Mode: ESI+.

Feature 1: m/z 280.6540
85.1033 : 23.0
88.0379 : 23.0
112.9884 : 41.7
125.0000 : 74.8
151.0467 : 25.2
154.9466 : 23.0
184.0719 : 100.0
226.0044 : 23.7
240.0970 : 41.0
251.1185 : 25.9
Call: Reads as inorganic or metal-containing ion. This scan alone may not settle the call. Confidence 0.76. Eluted at 512 s.

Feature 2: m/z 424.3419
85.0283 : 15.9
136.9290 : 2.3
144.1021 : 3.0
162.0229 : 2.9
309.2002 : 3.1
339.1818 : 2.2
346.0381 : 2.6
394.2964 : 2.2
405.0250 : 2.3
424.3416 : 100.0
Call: Best ion formula, uncertain: C25H46NO4+. Eluted at 513 s.

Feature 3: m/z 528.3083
173.0174 : 5.0
216.0612 : 5.1 [C5H15NO6P+]
356.2898 : 11.1
357.2408 : 5.8 [C23H33O3+ (loss of C4H14NO4P)]
387.2880 : 40.8 [C25H39O3+ (loss of C2H8NO4P)]
388.2897 : 6.5
428.0434 : 5.2
510.3038 : 15.7
526.2727 : 7.0
528.3078 : 100.0 [precursor]
Call: Best ion formula, uncertain: C27H47NO7P+. Likely class: Glycerophospholipids. Confidence 0.76. Eluted at 513 s.

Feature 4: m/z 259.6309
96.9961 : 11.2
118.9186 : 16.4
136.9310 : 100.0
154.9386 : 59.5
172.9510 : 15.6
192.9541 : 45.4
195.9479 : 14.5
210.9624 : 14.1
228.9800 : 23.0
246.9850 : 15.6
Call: Reads as inorganic or metal-containing ion. This scan alone may not settle the call. Confidence 0.78. Eluted at 514 s.

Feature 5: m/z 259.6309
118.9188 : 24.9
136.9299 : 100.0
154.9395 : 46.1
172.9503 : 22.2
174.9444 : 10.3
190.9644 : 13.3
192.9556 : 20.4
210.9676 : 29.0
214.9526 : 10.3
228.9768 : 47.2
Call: Reads as inorganic or metal-containing ion. Confidence 0.80. Eluted at 515 s.

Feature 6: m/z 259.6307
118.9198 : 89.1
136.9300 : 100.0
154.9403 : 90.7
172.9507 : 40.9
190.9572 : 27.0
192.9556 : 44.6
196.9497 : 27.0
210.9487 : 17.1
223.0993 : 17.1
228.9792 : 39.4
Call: Reads as inorganic or metal-containing ion. This scan alone may not settle the call. Confidence 0.78. Eluted at 517 s.

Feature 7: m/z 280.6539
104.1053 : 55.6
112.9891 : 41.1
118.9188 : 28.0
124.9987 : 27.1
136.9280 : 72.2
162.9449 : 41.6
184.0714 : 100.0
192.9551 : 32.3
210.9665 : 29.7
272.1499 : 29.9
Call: Reads as inorganic or metal-containing ion. Confidence 0.80. Eluted at 519 s.

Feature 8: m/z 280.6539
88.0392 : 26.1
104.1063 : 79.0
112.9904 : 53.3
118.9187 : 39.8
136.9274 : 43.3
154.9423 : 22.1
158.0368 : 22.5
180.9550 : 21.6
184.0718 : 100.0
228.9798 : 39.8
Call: Reads as inorganic or metal-containing ion. Confidence 0.80. Eluted at 520 s.

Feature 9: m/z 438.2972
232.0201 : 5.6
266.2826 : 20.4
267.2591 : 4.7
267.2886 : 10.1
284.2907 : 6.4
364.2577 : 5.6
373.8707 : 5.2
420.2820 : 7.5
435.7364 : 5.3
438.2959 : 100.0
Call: Best ion formula, uncertain: C21H45NO6P+. Eluted at 520 s.

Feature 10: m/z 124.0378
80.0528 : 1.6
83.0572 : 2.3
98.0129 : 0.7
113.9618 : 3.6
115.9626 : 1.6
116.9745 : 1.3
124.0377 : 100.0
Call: Best ion formula, uncertain: C6H6NO2+. This scan alone may not settle the call. Eluted at 525 s.

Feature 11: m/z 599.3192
106.0481 : 8.6
155.0129 : 9.4
261.0271 : 4.8 [C13H10O4P+]
335.0752 : 5.1
339.2878 : 100.0 [C21H39O3+]
340.2919 : 14.5
453.5107 : 4.9
563.2866 : 6.7
581.3059 : 22.4 [C27H50O11P+ (loss of H2O)]
582.3201 : 5.5
Call: Likely the lipid LPI 18:1 (C27H51O12P, [M+H]+). Confidence 0.74. Eluted at 525 s.

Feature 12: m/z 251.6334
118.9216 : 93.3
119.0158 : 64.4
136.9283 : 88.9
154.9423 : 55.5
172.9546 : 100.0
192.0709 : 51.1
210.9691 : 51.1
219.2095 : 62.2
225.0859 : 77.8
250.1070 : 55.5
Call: Reads as inorganic or metal-containing ion. This scan alone may not settle the call. Confidence 0.78. Eluted at 528 s.

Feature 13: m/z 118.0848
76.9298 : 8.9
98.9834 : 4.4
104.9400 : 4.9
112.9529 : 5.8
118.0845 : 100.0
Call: Best ion formula, uncertain: C5H12NO2+. This scan alone may not settle the call. Eluted at 531 s.

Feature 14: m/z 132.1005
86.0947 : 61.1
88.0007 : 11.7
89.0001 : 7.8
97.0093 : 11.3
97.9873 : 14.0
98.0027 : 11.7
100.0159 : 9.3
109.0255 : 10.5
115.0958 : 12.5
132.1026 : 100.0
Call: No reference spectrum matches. Tentative formulas, best first: C6H14NO2+, score 0.12. Mass differences fit CH2O2 to 86.0947. Low-mass fragments fit 115.0958 C4H11N4+, 86.0947 C5H12N+. Eluted at 531 s.

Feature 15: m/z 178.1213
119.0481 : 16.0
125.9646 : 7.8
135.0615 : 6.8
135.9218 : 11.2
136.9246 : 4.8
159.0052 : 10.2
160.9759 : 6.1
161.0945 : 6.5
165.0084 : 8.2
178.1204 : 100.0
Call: Best ion formula, uncertain: C11H16NO+. Eluted at 534 s.

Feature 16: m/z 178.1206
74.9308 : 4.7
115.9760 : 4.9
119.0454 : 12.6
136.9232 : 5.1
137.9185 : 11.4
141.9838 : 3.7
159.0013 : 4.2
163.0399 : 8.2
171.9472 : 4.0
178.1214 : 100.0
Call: Best ion formula, uncertain: C11H16NO+. This scan alone may not settle the call. Eluted at 535 s.

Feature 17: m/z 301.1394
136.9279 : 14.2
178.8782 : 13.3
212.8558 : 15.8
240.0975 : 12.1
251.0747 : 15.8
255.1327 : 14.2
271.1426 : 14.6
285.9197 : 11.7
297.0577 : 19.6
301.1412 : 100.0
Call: Best ion formula, uncertain: C16H22NaO4+. Another ion of the same compound would help confirm this. Much of the strong signal is not assigned to this ion. Eluted at 538 s.

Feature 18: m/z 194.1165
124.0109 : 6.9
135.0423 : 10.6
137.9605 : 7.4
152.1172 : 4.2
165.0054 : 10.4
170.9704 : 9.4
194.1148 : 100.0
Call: Best ion formula, uncertain: C11H16NO2+. Eluted at 539 s.

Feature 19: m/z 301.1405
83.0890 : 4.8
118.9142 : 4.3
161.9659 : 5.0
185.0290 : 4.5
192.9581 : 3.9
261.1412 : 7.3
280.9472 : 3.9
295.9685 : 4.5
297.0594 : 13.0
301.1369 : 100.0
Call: Composition C16H22NaO4+; not identified further. Another ion of the same compound would help confirm this. Eluted at 540 s.

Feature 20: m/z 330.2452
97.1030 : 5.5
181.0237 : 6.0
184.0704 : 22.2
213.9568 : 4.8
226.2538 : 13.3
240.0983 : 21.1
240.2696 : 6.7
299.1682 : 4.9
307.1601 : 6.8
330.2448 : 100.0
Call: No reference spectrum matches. No formula scored well. Eluted at 544 s.

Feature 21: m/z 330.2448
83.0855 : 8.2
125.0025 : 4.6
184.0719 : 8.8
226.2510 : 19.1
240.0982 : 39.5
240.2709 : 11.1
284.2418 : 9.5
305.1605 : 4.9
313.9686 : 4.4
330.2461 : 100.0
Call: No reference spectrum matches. No formula scored well. Low-mass fragments fit 83.0855 C6H11+. Eluted at 546 s.

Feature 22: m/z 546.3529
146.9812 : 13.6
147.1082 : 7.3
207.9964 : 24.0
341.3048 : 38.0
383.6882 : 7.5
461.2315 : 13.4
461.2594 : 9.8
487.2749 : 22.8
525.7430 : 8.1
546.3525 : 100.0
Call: Composition C26H54NNaO7P+; not identified further. This scan alone may not settle the call. Eluted at 547 s.

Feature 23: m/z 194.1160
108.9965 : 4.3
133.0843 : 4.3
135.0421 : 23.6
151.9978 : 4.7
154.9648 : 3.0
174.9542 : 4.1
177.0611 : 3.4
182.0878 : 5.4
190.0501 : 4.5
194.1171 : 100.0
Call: Best ion formula, uncertain: C11H16NO2+. This scan alone may not settle the call. Eluted at 548 s.

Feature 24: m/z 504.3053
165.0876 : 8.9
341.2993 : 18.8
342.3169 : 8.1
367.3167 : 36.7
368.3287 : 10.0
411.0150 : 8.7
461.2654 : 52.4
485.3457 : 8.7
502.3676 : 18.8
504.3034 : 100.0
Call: Best ion formula, uncertain: C23H48NNaO7P+. Eluted at 553 s.

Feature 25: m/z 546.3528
104.1055 : 31.9 [C5H14NO+]
146.9804 : 6.3 [C2H5NaO4P+]
184.0722 : 9.0
341.3022 : 6.8 [C21H41O3+]
487.2781 : 39.9 [C23H45NaO7P+ (loss of C3H9N)]
488.2806 : 11.7
543.3442 : 28.8
543.8469 : 22.4
544.3472 : 9.6
546.3515 : 100.0 [precursor]
Call: Likely the lipid LPC 18:0 (C26H54NO7P, [M+Na]+). Confidence 0.85. Eluted at 555 s.

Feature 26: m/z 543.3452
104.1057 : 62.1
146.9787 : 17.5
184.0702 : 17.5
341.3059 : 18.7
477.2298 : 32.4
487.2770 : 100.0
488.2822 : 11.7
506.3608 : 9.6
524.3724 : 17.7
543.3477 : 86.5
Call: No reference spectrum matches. No formula scored well. Low-mass fragments fit 104.1057 C5H14NO+. Eluted at 556 s.

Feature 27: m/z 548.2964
104.1056 : 11.1 [C5H14NO+]
207.9956 : 13.9 [C3H8NNaO6P+]
341.3051 : 25.8
443.2521 : 8.6
461.2616 : 32.1
477.2272 : 10.2
487.2758 : 17.1 [C23H45NaO7P+ (loss of CH3NO2)]
545.2852 : 8.9
546.3539 : 33.1
548.2947 : 100.0 [precursor]
Call: Composition C24H48NNaO9P+; not identified further. Confidence 0.98. Eluted at 558 s.

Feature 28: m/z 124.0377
80.0490 : 2.8 [C5H6N+ (loss of CO2)]
113.9573 : 1.4
116.9696 : 0.9
124.0376 : 100.0 [precursor]
Call: Ion C6H6NO2+, likely [M+H]+ of C6H5NO2; structure open. Confidence 0.84. Eluted at 559 s.
Candidates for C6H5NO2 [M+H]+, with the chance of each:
0.16 nicotinic acid, O=C(O)c1cccnc1
0.03 Isonicotinic acid, O=C(O)c1ccncc1
0.81 other

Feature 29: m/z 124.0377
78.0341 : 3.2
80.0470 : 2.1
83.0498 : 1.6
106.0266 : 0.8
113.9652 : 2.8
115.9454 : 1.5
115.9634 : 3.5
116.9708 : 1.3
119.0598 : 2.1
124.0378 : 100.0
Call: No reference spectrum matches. No formula scored well. Mass differences fit H2O to 106.0266, CO2 to 80.0470. Low-mass fragments fit 78.0341 C5H4N+. Eluted at 560 s.

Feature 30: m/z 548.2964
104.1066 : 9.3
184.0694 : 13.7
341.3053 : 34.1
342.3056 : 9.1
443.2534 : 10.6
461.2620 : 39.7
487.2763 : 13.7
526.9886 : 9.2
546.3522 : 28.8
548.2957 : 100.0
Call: Likely the lipid LPS 18:0 (C24H48NO9P, [M+Na]+). Eluted at 560 s.

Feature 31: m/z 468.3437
89.0596 : 3.4
173.0230 : 2.2
283.1743 : 7.7
327.3238 : 2.8 [C21H43O2+ (loss of C2H8NO4P)]
425.3025 : 26.0 [C21H46O6P+ (loss of C2H5N)]
433.1927 : 2.4
450.3330 : 14.2 [C23H49NO5P+ (loss of H2O)]
451.3392 : 6.0
466.3285 : 4.2
468.3448 : 100.0 [precursor]
Call: Likely the lipid LPE O-18:0 (C23H50NO6P, [M+H]+). This scan alone may not settle the call. Confidence 0.75. Eluted at 561 s.

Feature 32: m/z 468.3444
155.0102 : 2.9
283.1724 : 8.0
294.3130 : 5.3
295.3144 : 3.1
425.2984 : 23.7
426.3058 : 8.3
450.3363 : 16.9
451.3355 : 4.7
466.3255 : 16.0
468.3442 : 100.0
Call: Tentatively the lipid LPE O-18:0 (C23H50NO6P, [M+H]+). Eluted at 562 s.

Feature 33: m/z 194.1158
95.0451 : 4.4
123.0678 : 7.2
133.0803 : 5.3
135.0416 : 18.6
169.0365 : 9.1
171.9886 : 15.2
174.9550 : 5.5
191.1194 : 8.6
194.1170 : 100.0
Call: Best ion formula, uncertain: C11H16NO2+. This scan alone may not settle the call. Eluted at 562 s.

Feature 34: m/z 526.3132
88.0370 : 9.2
106.0487 : 17.7 [C3H8NO3+]
184.0715 : 52.2 [C5H15NO4P+]
341.3038 : 79.1 [C21H41O3+ (loss of C3H8NO6P)]
342.3081 : 11.1
354.2992 : 10.4 [C21H40NO3+ (loss of C3H9O6P)]
421.2715 : 11.1
508.3041 : 21.4
524.3681 : 100.0
526.3112 : 35.7 [precursor]
Call: Composition C24H49NO9P+; not identified further. Confidence 1.00. Eluted at 564 s.

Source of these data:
Source: Mus musculus
Acquired on: Bruker impact HD (Q-TOF)
Preparation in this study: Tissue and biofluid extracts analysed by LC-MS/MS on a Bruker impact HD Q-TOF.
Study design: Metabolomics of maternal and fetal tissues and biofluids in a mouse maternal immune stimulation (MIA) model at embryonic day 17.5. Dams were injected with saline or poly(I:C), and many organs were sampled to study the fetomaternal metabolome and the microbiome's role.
Sample: time: embryonic day 17.5
Study: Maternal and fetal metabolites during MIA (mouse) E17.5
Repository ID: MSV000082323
